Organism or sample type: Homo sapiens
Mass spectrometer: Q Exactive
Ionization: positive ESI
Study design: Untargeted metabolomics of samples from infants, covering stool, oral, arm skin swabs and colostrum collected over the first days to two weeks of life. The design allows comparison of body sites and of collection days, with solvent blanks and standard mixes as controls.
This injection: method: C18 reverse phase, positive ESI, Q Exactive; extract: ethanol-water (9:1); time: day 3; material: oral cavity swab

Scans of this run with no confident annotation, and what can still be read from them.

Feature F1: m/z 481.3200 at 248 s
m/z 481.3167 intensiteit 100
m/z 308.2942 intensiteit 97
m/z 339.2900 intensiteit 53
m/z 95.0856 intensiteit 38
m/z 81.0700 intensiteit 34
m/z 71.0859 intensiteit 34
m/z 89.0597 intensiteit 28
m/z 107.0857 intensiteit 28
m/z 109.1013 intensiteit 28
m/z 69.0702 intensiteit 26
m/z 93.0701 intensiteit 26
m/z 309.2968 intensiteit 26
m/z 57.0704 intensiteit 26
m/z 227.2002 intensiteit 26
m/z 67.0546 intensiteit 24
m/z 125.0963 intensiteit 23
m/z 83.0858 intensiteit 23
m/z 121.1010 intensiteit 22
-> Best ion formula, uncertain: C27H45O7+. A better scan would help confirm this. Estimated probability 0.62.
Peak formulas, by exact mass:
- 481.3167 C27H45O7+ precursor
- 339.2900 C21H39O3+ (loss of C6H6O4)
- 227.2002 C14H27O2+
- 125.0963 C8H13O+
- 121.1010 C9H13+
- 109.1013 C8H13+
- 107.0857 C8H11+
- 95.0856 C7H11+
- 93.0701 C7H9+
- 83.0858 C6H11+
- 81.0700 C6H9+
- 71.0859 C5H11+
- 69.0702 C5H9+
- 67.0546 C5H7+
- 57.0704 C4H9+

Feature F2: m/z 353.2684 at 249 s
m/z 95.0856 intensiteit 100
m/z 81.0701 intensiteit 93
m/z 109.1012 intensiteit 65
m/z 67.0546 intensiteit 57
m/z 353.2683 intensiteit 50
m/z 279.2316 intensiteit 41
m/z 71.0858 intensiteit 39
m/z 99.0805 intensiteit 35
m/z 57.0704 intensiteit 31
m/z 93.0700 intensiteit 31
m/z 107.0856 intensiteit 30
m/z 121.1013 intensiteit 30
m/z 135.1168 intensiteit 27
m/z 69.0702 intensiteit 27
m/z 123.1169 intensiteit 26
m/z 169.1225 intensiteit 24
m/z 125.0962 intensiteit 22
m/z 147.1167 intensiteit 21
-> Tentatively the lipid MG 18:3 (C21H36O4, [M+H]+). Estimated probability 0.55.
Peak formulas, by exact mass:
- 353.2683 C21H37O4+ precursor
- 279.2316 C18H31O2+ (loss of C3H6O2)
- 169.1225 C10H17O2+ (loss of C11H20O2)
- 147.1167 C11H15+
- 135.1168 C10H15+
- 125.0962 C8H13O+
- 123.1169 C9H15+
- 121.1013 C9H13+
- 109.1012 C8H13+
- 107.0856 C8H11+
- 99.0805 C6H11O+
- 95.0856 C7H11+
- 93.0700 C7H9+
- 81.0701 C6H9+
- 71.0858 C5H11+
- 69.0702 C5H9+
- 67.0546 C5H7+
- 57.0704 C4H9+

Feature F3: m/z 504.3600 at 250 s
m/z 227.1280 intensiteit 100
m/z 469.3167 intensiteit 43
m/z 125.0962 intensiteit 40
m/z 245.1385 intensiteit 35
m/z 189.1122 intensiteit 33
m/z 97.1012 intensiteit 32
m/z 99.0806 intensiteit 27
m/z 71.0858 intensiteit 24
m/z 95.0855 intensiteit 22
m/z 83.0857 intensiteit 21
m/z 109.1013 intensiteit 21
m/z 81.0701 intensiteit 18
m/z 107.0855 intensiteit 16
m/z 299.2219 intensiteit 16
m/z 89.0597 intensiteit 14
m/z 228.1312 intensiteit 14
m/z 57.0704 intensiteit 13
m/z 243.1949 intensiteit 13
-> Fragments with one fitting formula: 109.1013 C8H13+, 107.0855 C8H11+, 97.1012 C7H13+, 95.0855 C7H11+, 89.0597 C4H9O2+, 83.0857 C6H11+, 81.0701 C6H9+, 71.0858 C5H11+, 57.0704 C4H9+.
